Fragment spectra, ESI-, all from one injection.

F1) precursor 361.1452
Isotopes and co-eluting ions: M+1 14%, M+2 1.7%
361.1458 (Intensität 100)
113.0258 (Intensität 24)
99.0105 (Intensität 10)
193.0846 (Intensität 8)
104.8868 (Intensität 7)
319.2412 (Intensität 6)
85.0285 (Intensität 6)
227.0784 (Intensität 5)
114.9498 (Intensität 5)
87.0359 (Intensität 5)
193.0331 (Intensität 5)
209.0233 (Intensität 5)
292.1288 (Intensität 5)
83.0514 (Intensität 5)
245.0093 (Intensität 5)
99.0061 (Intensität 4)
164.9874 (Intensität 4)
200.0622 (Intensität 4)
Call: Unassigned. Elutes at 138 s. CE 15.

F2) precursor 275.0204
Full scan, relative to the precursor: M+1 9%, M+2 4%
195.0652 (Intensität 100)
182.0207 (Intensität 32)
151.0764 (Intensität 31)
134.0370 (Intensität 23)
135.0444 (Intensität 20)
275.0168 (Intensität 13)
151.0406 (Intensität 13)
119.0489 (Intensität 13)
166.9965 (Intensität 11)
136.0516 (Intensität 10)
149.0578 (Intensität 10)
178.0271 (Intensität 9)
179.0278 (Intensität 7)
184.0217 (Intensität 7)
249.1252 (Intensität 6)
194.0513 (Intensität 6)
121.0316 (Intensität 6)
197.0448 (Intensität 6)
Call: [M-H]- of C10H12O7S; a weak lead is Dihydro-ferulic acid sulfate, COc1cc(CCC(=O)O)ccc1OS(=O)(=O)O or something close to it. Elutes at 142 s. CE 15.
Ranked candidates for C10H12O7S [M-H]-: 0.23 Dihydro-ferulic acid sulfate, COc1cc(CCC(=O)O)ccc1OS(=O)(=O)O; 0.09 COc1ccc(CCC(=O)O)cc1OS(=O)(=O)O; 0.68 something else
Peaks: 119.0489 = C8H7O-; 135.0444 = C8H7O2-; 151.0406 = C8H7O3-; 151.0764 = C9H11O2-; 195.0652 = C10H11O4-; 197.0448 = C9H9O5-

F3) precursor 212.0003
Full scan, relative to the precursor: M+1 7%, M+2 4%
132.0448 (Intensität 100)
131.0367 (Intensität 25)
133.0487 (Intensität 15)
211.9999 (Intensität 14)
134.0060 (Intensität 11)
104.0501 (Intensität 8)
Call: [M-H]- of C8H7NO4S; best candidate, uncertain: Indoxyl sulfate, O=S(=O)(O)Oc1c[nH]c2ccccc12. Elutes at 153 s. CE 15.
Ranked candidates for C8H7NO4S [M-H]-: 0.56 Indoxyl sulfate, O=S(=O)(O)Oc1c[nH]c2ccccc12; 0.44 something else
Peaks: 104.0501 = C7H6N-; 132.0448 = C8H6NO-; 134.0060 = C7H4NS-

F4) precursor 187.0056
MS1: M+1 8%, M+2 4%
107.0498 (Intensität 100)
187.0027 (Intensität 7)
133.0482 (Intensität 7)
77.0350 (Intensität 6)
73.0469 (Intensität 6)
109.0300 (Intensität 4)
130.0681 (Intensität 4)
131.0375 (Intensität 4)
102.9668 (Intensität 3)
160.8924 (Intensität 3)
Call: [M-H]- of C7H8O4S, probably p-Cresol sulfate, Cc1ccc(OS(=O)(=O)O)cc1. Likely class: Organic sulfuric acids and derivatives. This scan alone may not settle the call. Elutes at 195 s. CE 15.
Ranked candidates for C7H8O4S [M-H]-: 0.78 p-Cresol sulfate, Cc1ccc(OS(=O)(=O)O)cc1; 0.22 something else
Peaks: 107.0498 = C7H7O- (*Oc1ccc(C)cc1); 109.0300 = C6H5O2-

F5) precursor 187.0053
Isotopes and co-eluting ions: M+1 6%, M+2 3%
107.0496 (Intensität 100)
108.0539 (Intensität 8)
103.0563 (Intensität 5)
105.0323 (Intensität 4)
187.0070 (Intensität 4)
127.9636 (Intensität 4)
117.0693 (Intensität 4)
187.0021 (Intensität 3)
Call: [M-H]- of C7H8O4S; best candidate, uncertain: p-Cresol sulfate, Cc1ccc(OS(=O)(=O)O)cc1. This scan alone may not settle the call. Elutes at 203 s. CE 15.
Ranked candidates for C7H8O4S [M-H]-: 0.53 p-Cresol sulfate, Cc1ccc(OS(=O)(=O)O)cc1; 0.06 o-cresol sulfate, Cc1ccccc1OS(=O)(=O)O; 0.03 (3-methylphenyl) hydrogen sulfate, Cc1cccc(OS(=O)(=O)O)c1; 0.38 something else
Peaks: 107.0496 = C7H7O-; 187.0070 = precursor

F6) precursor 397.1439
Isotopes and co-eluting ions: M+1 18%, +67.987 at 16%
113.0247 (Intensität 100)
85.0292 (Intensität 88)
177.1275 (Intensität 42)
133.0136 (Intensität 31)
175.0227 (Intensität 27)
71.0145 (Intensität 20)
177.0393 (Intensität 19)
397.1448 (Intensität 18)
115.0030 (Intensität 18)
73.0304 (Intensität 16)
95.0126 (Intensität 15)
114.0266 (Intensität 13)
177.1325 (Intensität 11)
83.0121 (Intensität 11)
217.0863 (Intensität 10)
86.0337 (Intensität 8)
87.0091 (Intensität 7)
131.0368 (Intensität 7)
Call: Candidate ion formulas, none certain: C18H25N2O6S- (score 0.24, explains 93%). Elutes at 235 s. CE 15.

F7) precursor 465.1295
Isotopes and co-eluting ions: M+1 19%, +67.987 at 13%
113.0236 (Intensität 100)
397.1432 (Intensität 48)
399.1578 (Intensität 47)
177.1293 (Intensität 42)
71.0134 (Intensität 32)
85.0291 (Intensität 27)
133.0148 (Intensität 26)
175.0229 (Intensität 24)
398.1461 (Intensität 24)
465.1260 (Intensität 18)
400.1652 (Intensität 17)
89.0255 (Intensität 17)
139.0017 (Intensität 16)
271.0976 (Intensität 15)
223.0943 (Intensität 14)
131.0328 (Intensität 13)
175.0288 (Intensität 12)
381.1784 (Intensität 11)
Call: Unknown. Elutes at 235 s. CE 15.

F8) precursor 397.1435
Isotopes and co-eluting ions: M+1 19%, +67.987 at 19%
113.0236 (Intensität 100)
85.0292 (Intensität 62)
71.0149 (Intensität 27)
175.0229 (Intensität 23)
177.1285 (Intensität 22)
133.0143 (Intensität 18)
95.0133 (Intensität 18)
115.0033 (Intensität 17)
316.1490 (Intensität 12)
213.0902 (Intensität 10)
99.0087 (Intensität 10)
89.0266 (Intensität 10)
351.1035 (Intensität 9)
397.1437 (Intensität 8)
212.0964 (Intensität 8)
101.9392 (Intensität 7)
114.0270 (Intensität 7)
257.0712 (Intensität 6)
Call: Candidate ion formulas, none certain: C18H25N2O6S- (score 0.21, explains 93%). Elutes at 243 s. CE 15.

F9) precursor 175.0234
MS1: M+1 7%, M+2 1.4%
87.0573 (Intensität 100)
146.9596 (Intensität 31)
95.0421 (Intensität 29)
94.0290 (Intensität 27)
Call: Tentative composition C6H7O6-. This scan alone may not settle the call. Much of the strong signal is not assigned to this ion. Elutes at 244 s. CE 15.

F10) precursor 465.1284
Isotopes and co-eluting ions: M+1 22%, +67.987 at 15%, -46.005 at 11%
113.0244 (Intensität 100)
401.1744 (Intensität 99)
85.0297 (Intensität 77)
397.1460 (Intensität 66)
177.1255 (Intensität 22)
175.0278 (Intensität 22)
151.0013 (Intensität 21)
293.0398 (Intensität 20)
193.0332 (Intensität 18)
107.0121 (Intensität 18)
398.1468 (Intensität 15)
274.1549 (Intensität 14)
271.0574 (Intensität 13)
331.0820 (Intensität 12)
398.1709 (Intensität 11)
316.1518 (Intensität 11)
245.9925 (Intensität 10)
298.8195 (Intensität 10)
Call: Unassigned. Elutes at 244 s. CE 15.

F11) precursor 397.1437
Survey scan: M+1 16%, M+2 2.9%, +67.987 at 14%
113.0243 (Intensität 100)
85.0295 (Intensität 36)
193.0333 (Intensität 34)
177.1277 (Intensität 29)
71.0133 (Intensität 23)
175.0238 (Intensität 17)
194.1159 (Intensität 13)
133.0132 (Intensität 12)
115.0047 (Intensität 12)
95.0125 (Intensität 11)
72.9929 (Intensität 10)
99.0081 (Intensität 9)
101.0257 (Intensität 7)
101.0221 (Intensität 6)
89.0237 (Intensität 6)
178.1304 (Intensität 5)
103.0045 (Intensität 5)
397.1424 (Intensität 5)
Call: Candidate ion formulas, none certain: C18H25N2O6S- (score 0.42, explains 91%). Elutes at 251 s. CE 15.

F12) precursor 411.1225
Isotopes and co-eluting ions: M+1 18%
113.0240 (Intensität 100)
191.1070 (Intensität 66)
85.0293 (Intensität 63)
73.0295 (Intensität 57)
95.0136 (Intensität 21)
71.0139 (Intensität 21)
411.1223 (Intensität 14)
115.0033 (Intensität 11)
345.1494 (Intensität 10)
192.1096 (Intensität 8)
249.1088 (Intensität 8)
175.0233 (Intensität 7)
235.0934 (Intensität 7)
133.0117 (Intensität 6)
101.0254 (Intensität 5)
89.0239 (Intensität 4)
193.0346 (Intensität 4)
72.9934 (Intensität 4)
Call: Candidate ion formulas, none certain: C18H23N2O7S- (score 0.31, explains 90%). Elutes at 252 s. CE 15.

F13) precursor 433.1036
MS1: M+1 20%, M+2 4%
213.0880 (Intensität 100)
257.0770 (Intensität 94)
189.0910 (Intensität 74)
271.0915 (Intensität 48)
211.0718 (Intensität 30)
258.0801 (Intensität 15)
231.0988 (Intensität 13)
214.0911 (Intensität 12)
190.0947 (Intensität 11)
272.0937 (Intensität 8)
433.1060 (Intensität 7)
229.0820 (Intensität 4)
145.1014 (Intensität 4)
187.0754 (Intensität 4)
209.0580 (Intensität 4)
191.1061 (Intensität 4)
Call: Candidate ion formulas, none certain: C15H21N4O9S- (score 0.19, explains 100%). Elutes at 253 s. CE 15.

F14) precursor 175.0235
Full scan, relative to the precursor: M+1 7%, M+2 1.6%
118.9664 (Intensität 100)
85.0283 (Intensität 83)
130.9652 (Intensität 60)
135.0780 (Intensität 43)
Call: Tentative composition C6H7O6-. May be an in-source fragment. Much of the strong signal is not assigned to this ion. Elutes at 254 s. CE 15.

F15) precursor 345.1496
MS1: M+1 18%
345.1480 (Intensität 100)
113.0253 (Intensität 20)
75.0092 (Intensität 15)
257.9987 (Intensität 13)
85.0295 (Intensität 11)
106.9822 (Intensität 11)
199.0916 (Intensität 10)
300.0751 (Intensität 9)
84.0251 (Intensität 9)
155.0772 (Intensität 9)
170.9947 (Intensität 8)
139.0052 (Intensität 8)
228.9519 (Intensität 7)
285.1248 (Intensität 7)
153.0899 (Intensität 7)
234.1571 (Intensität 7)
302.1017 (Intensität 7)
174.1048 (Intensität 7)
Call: Losses from the precursor: C6H10O4 to 199.0916. Elutes at 265 s. CE 15.

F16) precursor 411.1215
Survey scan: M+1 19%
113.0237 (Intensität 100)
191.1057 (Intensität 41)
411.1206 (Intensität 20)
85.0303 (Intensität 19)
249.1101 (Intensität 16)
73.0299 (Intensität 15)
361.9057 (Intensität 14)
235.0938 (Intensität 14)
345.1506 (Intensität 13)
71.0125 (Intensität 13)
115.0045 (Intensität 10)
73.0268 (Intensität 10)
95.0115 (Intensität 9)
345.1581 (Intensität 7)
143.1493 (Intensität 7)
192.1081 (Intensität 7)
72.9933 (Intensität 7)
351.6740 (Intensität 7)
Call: Unknown. Elutes at 267 s. CE 15.

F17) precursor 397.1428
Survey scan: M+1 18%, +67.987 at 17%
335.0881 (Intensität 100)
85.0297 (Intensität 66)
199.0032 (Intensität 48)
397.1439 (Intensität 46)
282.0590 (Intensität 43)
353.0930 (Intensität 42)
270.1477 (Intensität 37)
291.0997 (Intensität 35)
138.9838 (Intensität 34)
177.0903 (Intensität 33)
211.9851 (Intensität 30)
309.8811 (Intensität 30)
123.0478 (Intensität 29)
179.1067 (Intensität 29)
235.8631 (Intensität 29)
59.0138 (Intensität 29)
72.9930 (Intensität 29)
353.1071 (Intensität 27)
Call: Unknown. Elutes at 269 s. CE 15.

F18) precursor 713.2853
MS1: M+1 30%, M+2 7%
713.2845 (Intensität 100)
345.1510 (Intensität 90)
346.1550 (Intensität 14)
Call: Candidate ion formulas, none certain: C30H49O19- (score 0.50, explains 100%). Elutes at 276 s. CE 15.

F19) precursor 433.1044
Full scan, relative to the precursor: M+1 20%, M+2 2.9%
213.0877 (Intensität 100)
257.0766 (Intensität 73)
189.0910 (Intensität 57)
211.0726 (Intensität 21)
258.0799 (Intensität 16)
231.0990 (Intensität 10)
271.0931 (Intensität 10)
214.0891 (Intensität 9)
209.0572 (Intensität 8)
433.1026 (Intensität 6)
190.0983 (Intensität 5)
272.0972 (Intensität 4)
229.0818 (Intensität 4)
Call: No annotation. Elutes at 280 s. CE 15.

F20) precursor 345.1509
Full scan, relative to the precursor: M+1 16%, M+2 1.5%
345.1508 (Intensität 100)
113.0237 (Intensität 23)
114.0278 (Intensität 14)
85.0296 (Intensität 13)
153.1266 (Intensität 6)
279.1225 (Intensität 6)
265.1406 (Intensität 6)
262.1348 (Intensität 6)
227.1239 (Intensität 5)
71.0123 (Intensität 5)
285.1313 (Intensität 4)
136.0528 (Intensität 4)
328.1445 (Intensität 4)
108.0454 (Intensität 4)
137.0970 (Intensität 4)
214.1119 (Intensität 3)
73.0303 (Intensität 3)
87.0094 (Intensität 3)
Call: Losses from the precursor: C2H4O2 to 285.1313. Elutes at 280 s. CE 15.

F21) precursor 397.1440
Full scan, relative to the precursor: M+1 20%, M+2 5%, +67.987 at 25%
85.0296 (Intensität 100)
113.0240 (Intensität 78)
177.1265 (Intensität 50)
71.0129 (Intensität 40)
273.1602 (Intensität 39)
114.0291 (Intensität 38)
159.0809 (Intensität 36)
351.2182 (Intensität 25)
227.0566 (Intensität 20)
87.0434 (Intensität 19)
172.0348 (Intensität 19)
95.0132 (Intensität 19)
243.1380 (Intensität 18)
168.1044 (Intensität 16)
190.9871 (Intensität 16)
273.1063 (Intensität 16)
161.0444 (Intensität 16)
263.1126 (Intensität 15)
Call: Unassigned. Elutes at 281 s. CE 15.

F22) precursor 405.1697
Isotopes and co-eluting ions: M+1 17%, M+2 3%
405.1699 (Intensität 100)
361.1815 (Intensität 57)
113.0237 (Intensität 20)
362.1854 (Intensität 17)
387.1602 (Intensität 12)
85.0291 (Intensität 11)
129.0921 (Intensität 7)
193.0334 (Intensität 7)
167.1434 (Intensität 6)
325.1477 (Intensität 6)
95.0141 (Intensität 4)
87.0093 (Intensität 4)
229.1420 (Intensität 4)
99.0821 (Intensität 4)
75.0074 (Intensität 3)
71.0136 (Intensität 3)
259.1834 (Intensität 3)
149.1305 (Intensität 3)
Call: Losses from the precursor: H2O to 387.1602, CO2 to 361.1815. Elutes at 283 s. CE 15.

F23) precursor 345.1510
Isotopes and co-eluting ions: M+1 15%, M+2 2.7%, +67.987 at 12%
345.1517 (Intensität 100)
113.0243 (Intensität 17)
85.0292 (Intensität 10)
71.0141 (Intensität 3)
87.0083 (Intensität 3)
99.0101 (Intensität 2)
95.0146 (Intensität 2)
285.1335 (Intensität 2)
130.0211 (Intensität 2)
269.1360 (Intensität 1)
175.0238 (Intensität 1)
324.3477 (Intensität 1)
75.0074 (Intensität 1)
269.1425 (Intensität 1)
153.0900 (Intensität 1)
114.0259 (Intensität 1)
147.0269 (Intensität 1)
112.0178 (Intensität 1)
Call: Unknown. Elutes at 288 s. CE 15.

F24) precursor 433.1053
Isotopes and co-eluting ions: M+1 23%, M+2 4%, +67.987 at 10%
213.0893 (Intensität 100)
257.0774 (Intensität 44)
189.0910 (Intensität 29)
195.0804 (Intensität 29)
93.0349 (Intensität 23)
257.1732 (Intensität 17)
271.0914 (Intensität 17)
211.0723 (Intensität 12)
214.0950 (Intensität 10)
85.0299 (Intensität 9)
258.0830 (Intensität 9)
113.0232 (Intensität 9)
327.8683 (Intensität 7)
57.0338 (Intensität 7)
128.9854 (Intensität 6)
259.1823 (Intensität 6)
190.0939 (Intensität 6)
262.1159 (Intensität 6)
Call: Unassigned. Elutes at 290 s. CE 15.

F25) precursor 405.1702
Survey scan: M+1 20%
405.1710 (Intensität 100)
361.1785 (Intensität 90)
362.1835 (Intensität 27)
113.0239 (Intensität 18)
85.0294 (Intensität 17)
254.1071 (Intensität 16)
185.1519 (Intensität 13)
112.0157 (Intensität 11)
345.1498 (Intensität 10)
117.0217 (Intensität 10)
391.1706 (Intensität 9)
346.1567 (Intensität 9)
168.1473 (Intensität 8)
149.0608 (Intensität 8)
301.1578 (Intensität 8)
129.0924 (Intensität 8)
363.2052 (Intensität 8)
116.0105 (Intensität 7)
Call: Losses from the precursor: CO2 to 361.1785, C2H4O2 to 345.1498. Elutes at 293 s. CE 15.

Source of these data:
MS platform: Waters SYNAPT G2-S
